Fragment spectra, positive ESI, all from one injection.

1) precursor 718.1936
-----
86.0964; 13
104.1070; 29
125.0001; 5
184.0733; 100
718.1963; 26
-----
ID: By mass alone: 104.1070 C5H14NO+, 86.0964 C5H12N+. tR 803 s.

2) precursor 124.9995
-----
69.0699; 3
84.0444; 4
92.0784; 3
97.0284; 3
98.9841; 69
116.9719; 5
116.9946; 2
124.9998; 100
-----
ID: Likely inorganic or metal-containing ion. Confidence 0.80. tR 802 s.

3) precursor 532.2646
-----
60.0811; 6 (C3H10N+)
86.0962; 25 (C5H12N+)
104.1069; 25 (C5H14NO+)
124.9998; 13
146.9818; 7 (C2H5NaO4P+)
149.8685; 3
153.1260; 3
176.9931; 4 (C3H7NaO5P+)
184.0736; 60
195.0028; 6 (C3H9NaO6P+)
277.2172; 5
327.2863; 5
391.2451; 37 (C21H36NaO5+)
409.2570; 26 (C21H38NaO6+)
471.2109; 22 (C21H37NaO8P+)
473.2629; 6 (C22H43NaO7P+)
489.2220; 100 (C21H39NaO9P+)
514.2582; 4
-----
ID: Tentative composition C23H44NNaO9P+. Class: Glycerophospholipids. This scan alone may not settle the call. Confidence 0.85. tR 802 s.

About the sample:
Sample origin: Homo sapiens
Method: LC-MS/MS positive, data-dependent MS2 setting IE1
Material: serum
Study: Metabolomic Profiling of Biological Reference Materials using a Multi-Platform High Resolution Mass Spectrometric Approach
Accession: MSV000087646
